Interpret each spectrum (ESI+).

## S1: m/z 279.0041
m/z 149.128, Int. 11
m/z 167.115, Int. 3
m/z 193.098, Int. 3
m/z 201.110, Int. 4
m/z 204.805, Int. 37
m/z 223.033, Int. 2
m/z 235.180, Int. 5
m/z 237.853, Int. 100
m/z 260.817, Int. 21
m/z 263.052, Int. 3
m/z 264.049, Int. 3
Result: Likely inorganic or metal-containing ion. A better scan would help confirm this. Estimated probability 0.78. tR 464 s. Collision energy 35.

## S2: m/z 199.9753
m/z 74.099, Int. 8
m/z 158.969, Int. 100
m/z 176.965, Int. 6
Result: Likely inorganic or metal-containing ion. Estimated probability 0.65. tR 465 s. Collision energy 35.

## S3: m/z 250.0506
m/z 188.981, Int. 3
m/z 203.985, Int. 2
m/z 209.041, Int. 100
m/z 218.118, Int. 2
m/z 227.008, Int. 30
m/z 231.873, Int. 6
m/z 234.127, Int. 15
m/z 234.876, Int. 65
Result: Likely inorganic or metal-containing ion. A better scan would help confirm this. Estimated probability 0.78. tR 466 s. Collision energy 35.

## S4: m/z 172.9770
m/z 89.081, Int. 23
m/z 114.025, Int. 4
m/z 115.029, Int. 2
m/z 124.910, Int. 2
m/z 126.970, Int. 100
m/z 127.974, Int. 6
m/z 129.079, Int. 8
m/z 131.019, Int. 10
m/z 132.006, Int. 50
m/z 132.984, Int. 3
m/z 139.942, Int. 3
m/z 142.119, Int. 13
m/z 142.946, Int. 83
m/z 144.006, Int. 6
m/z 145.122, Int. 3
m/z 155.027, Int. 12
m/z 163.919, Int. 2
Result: Likely inorganic or metal-containing ion. A better scan would help confirm this. Estimated probability 0.78. tR 467 s. Collision energy 35.

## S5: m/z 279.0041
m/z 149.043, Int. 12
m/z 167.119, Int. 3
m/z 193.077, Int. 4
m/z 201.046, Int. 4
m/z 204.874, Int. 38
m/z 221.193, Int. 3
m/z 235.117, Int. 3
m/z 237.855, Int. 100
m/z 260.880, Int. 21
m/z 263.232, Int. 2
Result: Likely inorganic or metal-containing ion. A better scan would help confirm this. Estimated probability 0.78. tR 467 s. Collision energy 35.

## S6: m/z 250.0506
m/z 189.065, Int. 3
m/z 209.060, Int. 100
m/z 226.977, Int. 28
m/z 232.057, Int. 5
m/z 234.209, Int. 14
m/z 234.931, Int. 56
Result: Likely inorganic or metal-containing ion. A better scan would help confirm this. Estimated probability 0.78. tR 468 s. Collision energy 35.

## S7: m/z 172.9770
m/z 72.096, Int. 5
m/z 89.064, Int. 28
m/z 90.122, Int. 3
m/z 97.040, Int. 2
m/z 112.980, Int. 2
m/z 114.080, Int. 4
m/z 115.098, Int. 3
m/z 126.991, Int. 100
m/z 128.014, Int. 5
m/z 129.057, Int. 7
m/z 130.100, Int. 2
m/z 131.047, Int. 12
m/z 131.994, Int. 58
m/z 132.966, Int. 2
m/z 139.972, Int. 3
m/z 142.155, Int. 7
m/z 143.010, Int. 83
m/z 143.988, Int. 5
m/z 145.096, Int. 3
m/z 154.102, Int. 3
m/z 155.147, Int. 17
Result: Likely inorganic or metal-containing ion. A better scan would help confirm this. Estimated probability 0.78. tR 469 s. Collision energy 35.

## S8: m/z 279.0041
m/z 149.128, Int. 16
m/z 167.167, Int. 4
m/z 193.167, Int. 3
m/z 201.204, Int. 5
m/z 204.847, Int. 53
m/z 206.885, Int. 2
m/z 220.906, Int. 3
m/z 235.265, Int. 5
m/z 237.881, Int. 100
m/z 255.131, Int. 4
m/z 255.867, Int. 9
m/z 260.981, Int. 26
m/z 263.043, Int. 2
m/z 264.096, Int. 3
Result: Likely inorganic or metal-containing ion. A better scan would help confirm this. Estimated probability 0.78. tR 470 s. Collision energy 35.

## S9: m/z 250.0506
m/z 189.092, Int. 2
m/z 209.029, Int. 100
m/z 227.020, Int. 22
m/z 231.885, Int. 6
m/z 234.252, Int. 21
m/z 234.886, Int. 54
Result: Likely inorganic or metal-containing ion. A better scan would help confirm this. Estimated probability 0.78. tR 470 s. Collision energy 35.

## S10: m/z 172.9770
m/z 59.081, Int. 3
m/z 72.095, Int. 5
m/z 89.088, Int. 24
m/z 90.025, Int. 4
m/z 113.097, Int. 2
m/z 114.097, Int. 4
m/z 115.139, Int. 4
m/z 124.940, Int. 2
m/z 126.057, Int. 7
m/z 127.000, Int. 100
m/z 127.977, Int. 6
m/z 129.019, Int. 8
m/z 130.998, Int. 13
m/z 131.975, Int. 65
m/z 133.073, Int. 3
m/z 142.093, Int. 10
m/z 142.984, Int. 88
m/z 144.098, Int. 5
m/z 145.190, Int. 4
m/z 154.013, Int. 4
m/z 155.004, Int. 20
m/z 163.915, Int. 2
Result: Likely inorganic or metal-containing ion. A better scan would help confirm this. Estimated probability 0.78. tR 472 s. Collision energy 35.

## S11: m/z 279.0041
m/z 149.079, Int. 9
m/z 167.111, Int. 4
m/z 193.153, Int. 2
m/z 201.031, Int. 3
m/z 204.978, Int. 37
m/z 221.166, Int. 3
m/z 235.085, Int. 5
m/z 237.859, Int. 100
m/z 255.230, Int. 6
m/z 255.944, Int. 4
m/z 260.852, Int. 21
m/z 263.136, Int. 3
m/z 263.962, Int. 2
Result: Likely inorganic or metal-containing ion. A better scan would help confirm this. Estimated probability 0.78. tR 472 s. Collision energy 35.

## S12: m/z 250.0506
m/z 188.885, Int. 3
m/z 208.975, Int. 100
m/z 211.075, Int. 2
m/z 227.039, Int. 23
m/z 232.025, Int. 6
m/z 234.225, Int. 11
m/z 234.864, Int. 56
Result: Likely inorganic or metal-containing ion. Estimated probability 0.80. tR 472 s. Collision energy 35.

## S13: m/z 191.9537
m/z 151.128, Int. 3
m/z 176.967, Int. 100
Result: Likely inorganic or metal-containing ion. Estimated probability 0.65. tR 475 s. Collision energy 35.

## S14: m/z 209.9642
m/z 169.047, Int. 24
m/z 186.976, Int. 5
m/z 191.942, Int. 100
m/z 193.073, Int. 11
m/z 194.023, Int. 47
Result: Likely inorganic or metal-containing ion. A better scan would help confirm this. Estimated probability 0.78. tR 475 s. Collision energy 35.

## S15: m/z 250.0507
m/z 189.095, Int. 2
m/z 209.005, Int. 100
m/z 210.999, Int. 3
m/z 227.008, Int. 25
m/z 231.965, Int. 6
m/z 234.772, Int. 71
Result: Likely inorganic or metal-containing ion. A better scan would help confirm this. Estimated probability 0.78. tR 476 s. Collision energy 35.

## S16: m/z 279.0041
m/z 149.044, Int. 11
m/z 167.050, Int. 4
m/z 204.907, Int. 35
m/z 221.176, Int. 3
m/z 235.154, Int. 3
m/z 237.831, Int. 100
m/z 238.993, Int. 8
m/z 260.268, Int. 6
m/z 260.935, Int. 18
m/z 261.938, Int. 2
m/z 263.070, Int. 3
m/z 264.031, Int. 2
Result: Likely inorganic or metal-containing ion. A better scan would help confirm this. Estimated probability 0.78. tR 477 s. Collision energy 35.

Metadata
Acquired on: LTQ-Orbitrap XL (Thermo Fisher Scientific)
Sample metadata: a blank or control run
Title: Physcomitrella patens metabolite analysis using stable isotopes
